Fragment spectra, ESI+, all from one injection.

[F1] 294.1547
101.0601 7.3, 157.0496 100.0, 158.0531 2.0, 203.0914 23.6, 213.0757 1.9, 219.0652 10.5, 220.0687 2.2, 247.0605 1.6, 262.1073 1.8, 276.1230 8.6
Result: Losses from the precursor: C3H9NO2 to 203.0914. Fragments: 203.0914 C9H15O5+, 157.0496 C7H9O4+. Likely Triethyl citrate, CCOC(=O)CC(O)(CC(=O)OCC)C(=O)OCC or a close isomer (C12H20O7, [M+NH4]+). Likely class: Carboxylic acids and derivatives. Confidence 0.87. RT = 1831 s.
Candidates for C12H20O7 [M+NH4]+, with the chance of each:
  Triethyl citrate, CCOC(=O)CC(O)(CC(=O)OCC)C(=O)OCC, p=42%
  not listed, p=58%

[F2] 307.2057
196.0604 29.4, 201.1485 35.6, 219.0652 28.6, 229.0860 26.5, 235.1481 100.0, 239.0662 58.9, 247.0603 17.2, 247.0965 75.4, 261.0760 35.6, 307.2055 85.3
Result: Composition C22H27O+; not identified further. This ion alone may not settle the call. Much of the strong signal is not assigned to this ion. RT = 1839 s

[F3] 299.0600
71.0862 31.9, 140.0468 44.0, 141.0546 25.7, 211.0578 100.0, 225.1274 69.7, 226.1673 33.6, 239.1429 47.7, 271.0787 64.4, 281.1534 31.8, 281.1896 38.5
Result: Low-mass fragments fit 71.0862 C5H11+. Formula: undetermined. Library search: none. RT = 1841 s

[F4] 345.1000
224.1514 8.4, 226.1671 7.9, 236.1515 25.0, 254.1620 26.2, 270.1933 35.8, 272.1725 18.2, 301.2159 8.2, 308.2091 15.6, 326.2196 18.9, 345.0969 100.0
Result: Formula: undetermined. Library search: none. RT = 1845 s

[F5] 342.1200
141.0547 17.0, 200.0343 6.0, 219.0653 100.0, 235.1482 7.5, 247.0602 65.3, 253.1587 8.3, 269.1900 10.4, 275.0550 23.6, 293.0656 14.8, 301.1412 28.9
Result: Best ion formula, uncertain: C16H16N5O4+. Confidence 0.63. RT = 1846 s

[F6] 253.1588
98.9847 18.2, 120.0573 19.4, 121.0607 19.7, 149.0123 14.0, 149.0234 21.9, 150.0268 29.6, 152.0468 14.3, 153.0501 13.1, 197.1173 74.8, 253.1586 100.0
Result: Formula: undetermined. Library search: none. RT = 1848 s

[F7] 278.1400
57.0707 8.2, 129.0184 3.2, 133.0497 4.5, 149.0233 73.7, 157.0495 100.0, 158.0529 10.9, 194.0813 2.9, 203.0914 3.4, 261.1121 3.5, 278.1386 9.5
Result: Low-mass fragments fit 57.0707 C4H9+. Ranked ion formulas (unconfirmed): C15H20NO4+ (score 0.28, explains 77%). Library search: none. RT = 1849 s

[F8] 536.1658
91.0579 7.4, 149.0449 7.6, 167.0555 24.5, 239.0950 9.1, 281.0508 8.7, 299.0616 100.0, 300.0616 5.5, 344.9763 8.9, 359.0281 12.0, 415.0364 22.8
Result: Likely siloxane background ion. Confidence 0.95. RT = 1852 s

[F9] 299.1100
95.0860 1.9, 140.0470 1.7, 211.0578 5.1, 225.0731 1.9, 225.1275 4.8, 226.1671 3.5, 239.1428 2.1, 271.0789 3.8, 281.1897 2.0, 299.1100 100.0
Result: Losses from the precursor: C2H4 to 271.0789. Likely Triethyl citrate, CCOC(=O)CC(O)(CC(=O)OCC)C(=O)OCC (C12H20O7, [M+Na]+). Likely class: Carboxylic acids and derivatives. This ion alone may not settle the call. Confidence 0.81. RT = 1853 s

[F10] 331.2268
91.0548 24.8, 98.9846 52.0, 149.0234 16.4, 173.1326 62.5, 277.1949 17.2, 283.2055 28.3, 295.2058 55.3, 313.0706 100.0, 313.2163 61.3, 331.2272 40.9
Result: Losses from the precursor: H2O to 313.2163, 2 H2O to 295.2058, 3 H2O to 277.1949. Composition C21H31O3+; not identified further. Confidence 0.99. RT = 1855 s.
Candidates, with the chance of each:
  Alfadolone, CC12CC(=O)C3C(CCC4CC(O)CCC43C)C1CCC2C(=O)CO as [M+H-H2O]+, p=25%
  CC(=O)C1CCC2C3CCC4=CC(O)CCC45COC(CC12C)C35 as [M+H]+, p=17%
  CC12CCC(=O)CC1CCC1C2=CCC2(C)C1CCC21OCCO1 as [M+H]+, p=8%
  not listed, p=50%

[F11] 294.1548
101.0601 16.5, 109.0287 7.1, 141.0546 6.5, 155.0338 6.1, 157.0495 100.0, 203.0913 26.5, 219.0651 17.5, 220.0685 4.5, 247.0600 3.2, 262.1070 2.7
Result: Losses from the precursor: C3H9NO2 to 203.0913. Main product ions: 203.0913 C9H15O5+, 157.0495 C7H9O4+, 155.0338 C7H7O4+, 141.0546 C7H9O3+, 109.0287 C6H5O2+, 101.0601 C5H9O2+. Likely Triethyl citrate, CCOC(=O)CC(O)(CC(=O)OCC)C(=O)OCC or a close isomer (C12H20O7, [M+NH4]+). Likely class: Carboxylic acids and derivatives. Confidence 0.84. RT = 1855 s.
Candidates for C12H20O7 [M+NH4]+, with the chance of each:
  Triethyl citrate, CCOC(=O)CC(O)(CC(=O)OCC)C(=O)OCC, p=41%
  not listed, p=59%

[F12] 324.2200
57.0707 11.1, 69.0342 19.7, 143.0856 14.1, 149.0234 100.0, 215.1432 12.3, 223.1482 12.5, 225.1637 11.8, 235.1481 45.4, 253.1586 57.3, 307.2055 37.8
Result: Probably not a sample metabolite as such: calcium adduct ion, CaC15H32N4O+. Confidence 0.55. RT = 1860 s

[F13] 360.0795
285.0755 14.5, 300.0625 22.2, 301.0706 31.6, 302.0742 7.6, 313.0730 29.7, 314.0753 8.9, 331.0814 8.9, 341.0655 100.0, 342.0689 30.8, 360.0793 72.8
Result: Likely metal adduct ion. Confidence 0.55. RT = 1860 s

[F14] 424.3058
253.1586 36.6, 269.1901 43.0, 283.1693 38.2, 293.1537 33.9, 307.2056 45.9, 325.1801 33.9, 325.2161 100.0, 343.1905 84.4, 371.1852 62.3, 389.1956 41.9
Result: Likely formula C24H38O5 ([M+NH4]+, ion C24H42NO5+). Much of the strong signal is not assigned to this ion. RT = 1861 s

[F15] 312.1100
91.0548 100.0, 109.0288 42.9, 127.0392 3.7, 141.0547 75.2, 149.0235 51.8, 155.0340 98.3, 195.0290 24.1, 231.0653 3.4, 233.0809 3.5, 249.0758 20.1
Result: Low-mass fragments fit 109.0288 C6H5O2+, 91.0548 C7H7+. Ranked ion formulas (unconfirmed): C11H22NO7S+ (score 0.10, explains 69%). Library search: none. RT = 1868 s

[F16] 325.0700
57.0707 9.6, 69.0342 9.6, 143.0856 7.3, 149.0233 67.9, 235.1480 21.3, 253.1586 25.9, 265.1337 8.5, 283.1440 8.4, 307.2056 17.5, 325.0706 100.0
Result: Low-mass fragments fit 143.0856 C11H11+, 69.0342 C4H5O+, 57.0707 C4H9+. Formula: undetermined. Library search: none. RT = 1883 s

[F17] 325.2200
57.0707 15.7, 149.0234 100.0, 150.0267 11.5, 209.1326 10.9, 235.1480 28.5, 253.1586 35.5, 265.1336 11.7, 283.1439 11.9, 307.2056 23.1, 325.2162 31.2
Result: Low-mass fragments fit 57.0707 C4H9+. Formula: undetermined. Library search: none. RT = 1888 s

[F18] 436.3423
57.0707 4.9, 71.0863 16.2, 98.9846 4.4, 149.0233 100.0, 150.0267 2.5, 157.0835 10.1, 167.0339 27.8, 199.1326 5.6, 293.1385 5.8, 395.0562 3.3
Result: Likely formula C26H42O4 ([M+NH4]+, ion C26H46NO4+). Likely class: Benzene and substituted derivatives. Confidence 0.91. RT = 1894 s.
Candidates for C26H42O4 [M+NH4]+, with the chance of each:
  Dinonyl phthalate, CCCCCCCCCOC(=O)c1ccccc1C(=O)OCCCCCCCCC, p=11%
  Octyl decyl phthalate, CCCCCCCCCCOC(=O)c1ccccc1C(=O)OCCCCCCCC, p=5%
  1-O-heptyl 2-O-undecyl benzene-1,2-dicarboxylate, CCCCCCCCCCCOC(=O)c1ccccc1C(=O)OCCCCCCC, p=4%
  bis(2-ethylheptyl) benzene-1,2-dicarboxylate, CCCCCC(CC)COC(=O)c1ccccc1C(=O)OCC(CC)CCCCC, p=3%
  not listed, p=77%

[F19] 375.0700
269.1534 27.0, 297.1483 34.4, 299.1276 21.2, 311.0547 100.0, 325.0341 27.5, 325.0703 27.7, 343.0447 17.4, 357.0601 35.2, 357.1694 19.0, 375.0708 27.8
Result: Losses from the precursor: H2O to 357.0601, CH4O to 343.0447, CH2O2 + H2O to 311.0547. Likely formula C18H14O9 ([M+H]+, ion C18H15O9+). This scan alone may not settle the call. Confidence 0.87. RT = 1897 s

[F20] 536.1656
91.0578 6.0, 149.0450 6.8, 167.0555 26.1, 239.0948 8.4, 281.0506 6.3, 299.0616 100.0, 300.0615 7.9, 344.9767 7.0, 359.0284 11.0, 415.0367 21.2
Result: Likely siloxane background ion. Confidence 0.95. RT = 1898 s

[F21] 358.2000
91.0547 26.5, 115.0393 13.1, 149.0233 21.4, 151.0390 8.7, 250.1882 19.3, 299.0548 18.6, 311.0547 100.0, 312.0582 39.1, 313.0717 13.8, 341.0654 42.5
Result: Best ion formula, uncertain: C21H28NO4+. This scan alone may not settle the call. Much of the strong signal is not assigned to this ion. RT = 1900 s

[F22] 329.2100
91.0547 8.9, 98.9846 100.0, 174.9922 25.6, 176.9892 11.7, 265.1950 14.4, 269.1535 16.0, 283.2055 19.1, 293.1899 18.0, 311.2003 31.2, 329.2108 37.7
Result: Losses from the precursor: H2O to 311.2003, 2 H2O to 293.1899, CH2O2 to 283.2055, CH2O2 + H2O to 265.1950. Composition C21H29O3+; not identified further. RT = 1905 s

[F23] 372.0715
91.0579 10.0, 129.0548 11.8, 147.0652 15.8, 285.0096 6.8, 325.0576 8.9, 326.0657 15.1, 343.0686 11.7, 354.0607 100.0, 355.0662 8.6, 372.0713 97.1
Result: Losses from the precursor: H2O to 354.0607, CH2O2 to 326.0657. Low-mass fragments fit 129.0548 C6H9O3+. Ranked ion formulas (unconfirmed): C10H18N3O10S+ (score 0.13, explains 84%). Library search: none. RT = 1911 s

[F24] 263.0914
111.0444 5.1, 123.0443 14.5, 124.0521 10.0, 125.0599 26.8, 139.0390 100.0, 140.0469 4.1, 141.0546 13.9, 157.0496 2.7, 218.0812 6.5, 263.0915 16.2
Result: Fragment formulas: 141.0546 C7H9O3+, 139.0390 C7H7O3+, 125.0599 C7H9O2+, 123.0443 C7H7O2+, 111.0444 C6H7O2+. [M+H]+ of C14H14O5; a weak lead is violaceol-II, Cc1cc(O)c(Oc2cc(C)cc(O)c2O)c(O)c1 or something close to it. Likely class: Benzene and substituted derivatives. Confidence 0.69. RT = 1917 s.
Candidates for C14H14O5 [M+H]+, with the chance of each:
  violaceol i, Cc1cc(O)c(O)c(Oc2cc(C)cc(O)c2O)c1, p=22%
  violaceol-II, Cc1cc(O)c(Oc2cc(C)cc(O)c2O)c(O)c1, p=17%
  3-(2,3-dihydroxy-6-methylphenoxy)-4-methylbenzene-1,2-diol, Cc1ccc(O)c(O)c1Oc1c(C)ccc(O)c1O, p=5%
  3-(2,3-dihydroxy-4-methylphenoxy)-6-methylbenzene-1,2-diol, Cc1ccc(Oc2ccc(C)c(O)c2O)c(O)c1O, p=3%
  not listed, p=53%

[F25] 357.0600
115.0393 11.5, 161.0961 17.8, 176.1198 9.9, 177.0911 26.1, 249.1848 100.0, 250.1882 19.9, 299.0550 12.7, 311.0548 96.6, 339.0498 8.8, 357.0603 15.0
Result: Losses from the precursor: CH2O2 to 311.0548. Likely formula C18H12O8 ([M+H]+, ion C18H13O8+). RT = 1923 s

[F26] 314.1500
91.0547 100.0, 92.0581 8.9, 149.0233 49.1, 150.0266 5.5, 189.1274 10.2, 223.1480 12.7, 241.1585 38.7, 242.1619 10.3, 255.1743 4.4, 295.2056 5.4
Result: Low-mass fragments fit 91.0547 C7H7+. Ranked ion formulas (unconfirmed): C17H20N3O3+ (score 0.88, explains 64%). Top candidate: [M+H]+ of C17H19N3O3. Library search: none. RT = 1923 s

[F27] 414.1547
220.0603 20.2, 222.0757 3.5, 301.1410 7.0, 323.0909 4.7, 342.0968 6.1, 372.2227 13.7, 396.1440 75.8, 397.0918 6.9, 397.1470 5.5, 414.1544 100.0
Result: Losses from the precursor: H2O to 396.1440. Likely formula C22H23NO7 ([M+H]+, ion C22H24NO7+). Confidence 0.71. RT = 1930 s

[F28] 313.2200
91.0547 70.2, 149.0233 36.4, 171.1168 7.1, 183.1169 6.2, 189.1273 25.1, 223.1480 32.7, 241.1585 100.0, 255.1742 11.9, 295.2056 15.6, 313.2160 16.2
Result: Low-mass fragments fit 91.0547 C7H7+. Formula: undetermined. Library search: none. RT = 1931 s

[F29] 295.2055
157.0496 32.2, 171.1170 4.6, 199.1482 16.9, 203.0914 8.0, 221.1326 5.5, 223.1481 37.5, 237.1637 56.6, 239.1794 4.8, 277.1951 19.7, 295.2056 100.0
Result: Losses from the precursor: H2O to 277.1951. Best ion formula, uncertain: C21H27O+. Confidence 0.82. RT = 1940 s

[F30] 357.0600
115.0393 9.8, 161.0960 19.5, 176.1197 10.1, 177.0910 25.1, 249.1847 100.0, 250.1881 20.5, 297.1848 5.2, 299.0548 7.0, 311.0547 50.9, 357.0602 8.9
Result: Losses from the precursor: CH2O2 to 311.0547. Likely formula C18H12O8 ([M+H]+, ion C18H13O8+). Much of the strong signal is not assigned to this ion. RT = 1954 s

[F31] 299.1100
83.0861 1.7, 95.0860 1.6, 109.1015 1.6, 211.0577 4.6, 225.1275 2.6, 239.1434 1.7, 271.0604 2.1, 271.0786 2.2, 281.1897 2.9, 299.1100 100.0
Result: Losses from the precursor: C2H4 to 271.0786. [M+Na]+ of C12H20O7; a weak lead is Triethyl citrate, CCOC(=O)CC(O)(CC(=O)OCC)C(=O)OCC or something close to it. This ion alone may not settle the call. Confidence 0.60. RT = 1959 s

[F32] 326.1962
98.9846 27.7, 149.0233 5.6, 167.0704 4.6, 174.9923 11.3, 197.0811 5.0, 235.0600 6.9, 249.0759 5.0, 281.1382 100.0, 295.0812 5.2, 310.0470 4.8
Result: Losses from the precursor: C2H7N to 281.1382. Ranked ion formulas (unconfirmed): C17H28NO5+ (score 0.28, explains 38%). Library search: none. RT = 1959 s

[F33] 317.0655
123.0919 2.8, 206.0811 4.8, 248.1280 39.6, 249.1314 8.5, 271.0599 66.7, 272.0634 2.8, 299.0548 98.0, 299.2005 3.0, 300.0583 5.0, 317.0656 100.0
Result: Losses from the precursor: H2O to 299.0548, CH2O2 to 271.0599. Formula: undetermined. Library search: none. RT = 1962 s

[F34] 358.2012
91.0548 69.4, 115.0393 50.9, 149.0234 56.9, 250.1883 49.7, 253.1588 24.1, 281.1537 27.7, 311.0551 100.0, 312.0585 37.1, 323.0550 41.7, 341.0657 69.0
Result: Best ion formula, uncertain: C21H28NO4+. Confidence 0.85. RT = 1965 s

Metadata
Organism or sample type: Aspergillus nidulans
MS platform: Q Exactive
Preparation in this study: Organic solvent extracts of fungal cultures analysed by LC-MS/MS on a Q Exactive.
Genotype: wild type
Extract: organic solvent extract
Strain: FGSC A4
Data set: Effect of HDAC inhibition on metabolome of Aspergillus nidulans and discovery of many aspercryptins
